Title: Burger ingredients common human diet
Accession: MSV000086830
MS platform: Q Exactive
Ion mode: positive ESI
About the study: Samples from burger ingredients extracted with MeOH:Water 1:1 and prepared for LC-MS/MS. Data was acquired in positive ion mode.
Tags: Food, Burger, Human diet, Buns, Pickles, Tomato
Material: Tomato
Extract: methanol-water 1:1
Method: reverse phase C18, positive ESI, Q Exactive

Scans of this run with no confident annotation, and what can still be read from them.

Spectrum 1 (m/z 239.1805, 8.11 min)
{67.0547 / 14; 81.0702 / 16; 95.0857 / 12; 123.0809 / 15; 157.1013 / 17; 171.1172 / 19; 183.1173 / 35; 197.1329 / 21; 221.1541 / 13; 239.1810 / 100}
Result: Tentative composition C18H23+.
Peaks: m/z 239.1810 C18H23+ precursor; m/z 197.1329 C15H17+ (C3H6 lost); m/z 183.1173 C14H15+ (C4H8 lost); m/z 171.1172 C13H15+ (C5H8 lost); m/z 157.1013 C12H13+ (C6H10 lost); m/z 95.0857 C7H11+; m/z 81.0702 C6H9+; m/z 67.0547 C5H7+

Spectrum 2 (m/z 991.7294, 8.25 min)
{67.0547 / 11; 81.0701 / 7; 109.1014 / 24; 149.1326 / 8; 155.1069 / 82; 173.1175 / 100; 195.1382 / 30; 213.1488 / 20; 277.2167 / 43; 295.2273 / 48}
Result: Low-mass fragments fit 173.1175 C9H17O3+, 155.1069 C9H15O2+, 149.1326 C11H17+, 109.1014 C8H13+, 81.0701 C6H9+, 67.0547 C5H7+.

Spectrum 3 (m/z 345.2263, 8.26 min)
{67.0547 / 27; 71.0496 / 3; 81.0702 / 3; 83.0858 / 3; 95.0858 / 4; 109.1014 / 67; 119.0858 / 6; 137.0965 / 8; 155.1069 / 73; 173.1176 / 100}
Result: Tentative composition C18H33O6+.
Peaks: m/z 173.1176 C9H17O3+; m/z 155.1069 C9H15O2+; m/z 137.0965 C9H13O+; m/z 119.0858 C9H11+; m/z 109.1014 C8H13+; m/z 95.0858 C7H11+; m/z 67.0547 C5H7+

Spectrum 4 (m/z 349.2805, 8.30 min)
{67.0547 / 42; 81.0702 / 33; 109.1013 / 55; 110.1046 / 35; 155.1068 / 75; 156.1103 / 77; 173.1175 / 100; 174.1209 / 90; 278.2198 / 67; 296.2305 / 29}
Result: Low-mass fragments fit 109.1013 C8H13+, 81.0702 C6H9+, 67.0547 C5H7+.

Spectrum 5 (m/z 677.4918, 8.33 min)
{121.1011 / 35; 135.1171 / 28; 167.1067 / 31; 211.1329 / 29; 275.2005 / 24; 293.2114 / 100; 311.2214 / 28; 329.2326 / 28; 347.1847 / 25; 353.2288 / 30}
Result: Low-mass fragments fit 135.1171 C10H15+.

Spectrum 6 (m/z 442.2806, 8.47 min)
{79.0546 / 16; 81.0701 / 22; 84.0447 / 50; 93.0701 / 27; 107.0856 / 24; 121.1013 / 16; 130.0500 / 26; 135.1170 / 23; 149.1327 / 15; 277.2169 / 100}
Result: Tentative composition C23H40NO7+.
Peaks: m/z 277.2169 C18H29O2+; m/z 149.1327 C11H17+; m/z 135.1170 C10H15+; m/z 107.0856 C8H11+; m/z 93.0701 C7H9+; m/z 81.0701 C6H9+; m/z 79.0546 C6H7+

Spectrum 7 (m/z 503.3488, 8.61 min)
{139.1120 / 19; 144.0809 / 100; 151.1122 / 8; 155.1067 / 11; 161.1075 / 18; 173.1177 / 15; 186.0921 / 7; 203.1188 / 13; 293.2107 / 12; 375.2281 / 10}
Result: Tentative composition C29H47N2O5+.
Peaks: m/z 375.2281 C21H31N2O4+; m/z 293.2107 C18H29O3+; m/z 203.1188 C12H15N2O+; m/z 186.0921 C12H12NO+; m/z 173.1177 C9H17O3+; m/z 161.1075 C10H13N2+; m/z 155.1067 C9H15O2+; m/z 151.1122 C10H15O+; m/z 144.0809 C10H10N+; m/z 139.1120 C9H15O+
Candidates for C29H43NO5 [M+NH4]+, with the chance of each: 0.10 CC(=Cc1ccc(C)cn1)C1CC2CC2CCCC(C)C(O)C(C)C(=O)C(C)(C)C(O)CC(=O)O1; 0.04 CCC1C(=O)C(C)(C)C(O)CC(=O)OC(C(C)=Cc2ccccn2)CC=C(C)CCCC(C)C1O; 0.86 other

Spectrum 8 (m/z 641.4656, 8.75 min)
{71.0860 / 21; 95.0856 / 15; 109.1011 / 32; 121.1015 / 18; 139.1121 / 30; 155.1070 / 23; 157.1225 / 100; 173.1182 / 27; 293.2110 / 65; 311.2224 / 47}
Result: Candidate ion formulas, none certain: C35H66N2O6P+, score 0.11. Low-mass fragments fit 157.1225 C9H17O2+, 155.1070 C9H15O2+, 139.1121 C9H15O+, 109.1011 C8H13+, 95.0856 C7H11+, 71.0860 C5H11+.

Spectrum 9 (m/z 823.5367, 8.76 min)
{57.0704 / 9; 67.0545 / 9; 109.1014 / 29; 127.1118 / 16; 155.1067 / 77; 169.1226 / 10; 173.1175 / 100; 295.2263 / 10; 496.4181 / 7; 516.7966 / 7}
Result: Low-mass fragments fit 173.1175 C9H17O3+, 169.1226 C10H17O2+, 155.1067 C9H15O2+, 127.1118 C8H15O+, 109.1014 C8H13+, 67.0545 C5H7+, 57.0704 C4H9+.

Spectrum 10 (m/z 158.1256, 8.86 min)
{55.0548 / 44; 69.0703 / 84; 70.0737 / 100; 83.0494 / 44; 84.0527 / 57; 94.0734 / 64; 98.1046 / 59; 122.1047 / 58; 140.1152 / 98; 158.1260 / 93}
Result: The ion is C9H17O2+. The selected precursor is its M+1 isotope peak.

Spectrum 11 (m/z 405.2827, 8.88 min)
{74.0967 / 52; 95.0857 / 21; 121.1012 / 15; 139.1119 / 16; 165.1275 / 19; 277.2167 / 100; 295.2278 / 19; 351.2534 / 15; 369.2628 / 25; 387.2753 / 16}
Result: Precursor loses 2 H2O to 369.2628. Low-mass fragments fit 165.1275 C11H17O+, 139.1119 C9H15O+, 95.0857 C7H11+, 74.0967 C4H12N+.

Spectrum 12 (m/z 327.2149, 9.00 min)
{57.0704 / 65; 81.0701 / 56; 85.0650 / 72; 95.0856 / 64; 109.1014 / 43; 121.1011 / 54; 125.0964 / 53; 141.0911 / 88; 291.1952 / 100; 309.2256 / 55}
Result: Precursor loses 2 H2O to 291.1952. Low-mass fragments fit 141.0911 C8H13O2+, 125.0964 C8H13O+, 109.1014 C8H13+, 95.0856 C7H11+, 85.0650 C5H9O+, 81.0701 C6H9+, 57.0704 C4H9+.

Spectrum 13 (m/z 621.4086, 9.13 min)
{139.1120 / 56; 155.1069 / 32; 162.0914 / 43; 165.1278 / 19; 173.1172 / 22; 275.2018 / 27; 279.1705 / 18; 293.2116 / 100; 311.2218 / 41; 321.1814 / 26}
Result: Candidate ion formulas, none certain: C32H58N2NaO8+, score 0.24. Low-mass fragments fit 173.1172 C9H17O3+, 165.1278 C11H17O+, 155.1069 C9H15O2+, 139.1120 C9H15O+.

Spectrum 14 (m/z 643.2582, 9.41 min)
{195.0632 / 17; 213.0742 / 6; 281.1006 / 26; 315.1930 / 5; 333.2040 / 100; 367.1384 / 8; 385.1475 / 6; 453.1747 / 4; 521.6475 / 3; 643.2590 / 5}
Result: Candidate ion formulas, none certain: C28H44NaO15+, score 0.51. Top candidate: [M+Na]+ of C28H44O15. Assuming C28H44NaO15+: fragment formulas: 385.1475 C16H26NaO9+, 367.1384 C18H23O8+, 333.2040 C18H30NaO4+, 315.1930 C18H28NaO3+, 281.1006 C12H18NaO6+, 213.0742 C8H14NaO5+, 195.0632 C8H12NaO4+.

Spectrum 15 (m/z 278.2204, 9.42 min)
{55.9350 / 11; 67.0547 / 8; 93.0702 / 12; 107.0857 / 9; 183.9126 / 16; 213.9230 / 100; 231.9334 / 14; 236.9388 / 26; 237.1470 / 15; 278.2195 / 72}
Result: Low-mass fragments fit 67.0547 C5H7+.

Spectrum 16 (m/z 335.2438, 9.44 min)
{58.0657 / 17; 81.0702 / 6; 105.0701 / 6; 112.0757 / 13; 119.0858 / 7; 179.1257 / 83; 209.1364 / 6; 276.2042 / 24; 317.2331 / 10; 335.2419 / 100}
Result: Precursor loses H2O to 317.2331. Low-mass fragments fit 119.0858 C9H11+, 112.0757 C6H10NO+, 105.0701 C8H9+, 81.0702 C6H9+, 58.0657 C3H8N+.

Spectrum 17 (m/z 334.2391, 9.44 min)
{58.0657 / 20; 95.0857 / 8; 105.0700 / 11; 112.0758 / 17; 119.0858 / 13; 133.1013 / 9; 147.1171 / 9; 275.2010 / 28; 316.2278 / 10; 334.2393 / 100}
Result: Tentative composition C20H32NO3+.
Peaks: m/z 334.2393 C20H32NO3+ precursor; m/z 316.2278 C20H30NO2+ (H2O lost); m/z 275.2010 C18H27O2+ (C2H5NO lost); m/z 147.1171 C11H15+; m/z 133.1013 C10H13+; m/z 119.0858 C9H11+; m/z 112.0758 C6H10NO+; m/z 105.0700 C8H9+; m/z 95.0857 C7H11+; m/z 58.0657 C3H8N+

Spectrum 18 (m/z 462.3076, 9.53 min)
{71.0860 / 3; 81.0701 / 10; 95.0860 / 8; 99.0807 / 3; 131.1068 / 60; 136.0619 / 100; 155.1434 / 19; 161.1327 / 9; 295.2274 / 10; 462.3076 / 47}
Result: Candidate ion formulas, none certain: C24H40N5O4+, score 0.30. Low-mass fragments fit 161.1327 C12H17+, 155.1434 C10H19O+, 136.0619 C5H6N5+, 131.1068 C7H15O2+, 95.0860 C7H11+, 81.0701 C6H9+. Often a marker: 136.0619 (protonated adenine); isomers are possible.

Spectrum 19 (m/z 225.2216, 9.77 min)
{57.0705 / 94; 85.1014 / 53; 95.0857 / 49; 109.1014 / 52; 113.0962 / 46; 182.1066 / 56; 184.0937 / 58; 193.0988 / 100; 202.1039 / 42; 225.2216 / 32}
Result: C15H29O+; most likely C15H28O as [M+H]+. No structure assigned.
Peaks: m/z 225.2216 C15H29O+ precursor; m/z 113.0962 C7H13O+; m/z 109.1014 C8H13+; m/z 95.0857 C7H11+; m/z 85.1014 C6H13+; m/z 57.0705 C4H9+

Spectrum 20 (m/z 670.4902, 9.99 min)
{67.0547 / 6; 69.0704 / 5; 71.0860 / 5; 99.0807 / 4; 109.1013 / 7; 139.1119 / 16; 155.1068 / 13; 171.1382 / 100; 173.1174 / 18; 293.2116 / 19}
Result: Candidate ion formulas, none certain: C37H68NO9+, score 0.72. Assuming C37H68NO9+: fragment formulas: 293.2116 C18H29O3+, 173.1174 C9H17O3+, 171.1382 C10H19O2+, 155.1068 C9H15O2+, 139.1119 C9H15O+, 109.1013 C8H13+, 99.0807 C6H11O+, 71.0860 C5H11+, 69.0704 C5H9+, 67.0547 C5H7+.

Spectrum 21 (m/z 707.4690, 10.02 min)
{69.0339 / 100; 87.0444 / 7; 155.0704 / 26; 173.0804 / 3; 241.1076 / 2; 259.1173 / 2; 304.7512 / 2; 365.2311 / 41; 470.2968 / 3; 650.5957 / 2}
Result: C38H68NaO10+; most likely C19H34O5 as [2M+Na]+. No structure assigned. This ion alone may not settle the call.
Peaks: m/z 365.2311 C19H34NaO5+; m/z 155.0704 C8H11O3+; m/z 87.0444 C4H7O2+; m/z 69.0339 C4H5O+

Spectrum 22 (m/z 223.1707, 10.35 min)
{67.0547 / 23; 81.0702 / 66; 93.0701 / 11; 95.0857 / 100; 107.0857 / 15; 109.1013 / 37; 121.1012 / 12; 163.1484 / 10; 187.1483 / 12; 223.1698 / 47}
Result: Low-mass fragments fit 163.1484 C12H19+, 109.1013 C8H13+, 107.0857 C8H11+, 95.0857 C7H11+, 93.0701 C7H9+, 81.0702 C6H9+, 67.0547 C5H7+.

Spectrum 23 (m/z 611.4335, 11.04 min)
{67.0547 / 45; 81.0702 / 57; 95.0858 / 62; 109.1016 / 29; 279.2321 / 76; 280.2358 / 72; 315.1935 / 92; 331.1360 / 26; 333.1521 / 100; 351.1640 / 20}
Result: Low-mass fragments fit 109.1016 C8H13+, 95.0858 C7H11+, 81.0702 C6H9+, 67.0547 C5H7+.

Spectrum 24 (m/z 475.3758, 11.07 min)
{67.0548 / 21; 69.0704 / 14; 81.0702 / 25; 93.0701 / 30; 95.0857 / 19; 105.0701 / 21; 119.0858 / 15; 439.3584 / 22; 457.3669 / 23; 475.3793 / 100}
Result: Candidate ion formulas, none certain: C28H52NaO4+, score 0.28. Low-mass fragments fit 119.0858 C9H11+, 105.0701 C8H9+, 95.0857 C7H11+, 93.0701 C7H9+, 81.0702 C6H9+, 69.0704 C5H9+, 67.0548 C5H7+.

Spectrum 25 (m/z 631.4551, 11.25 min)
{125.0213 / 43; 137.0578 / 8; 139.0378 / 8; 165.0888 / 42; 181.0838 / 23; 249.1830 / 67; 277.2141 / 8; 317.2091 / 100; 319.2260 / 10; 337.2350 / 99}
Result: Not annotated.
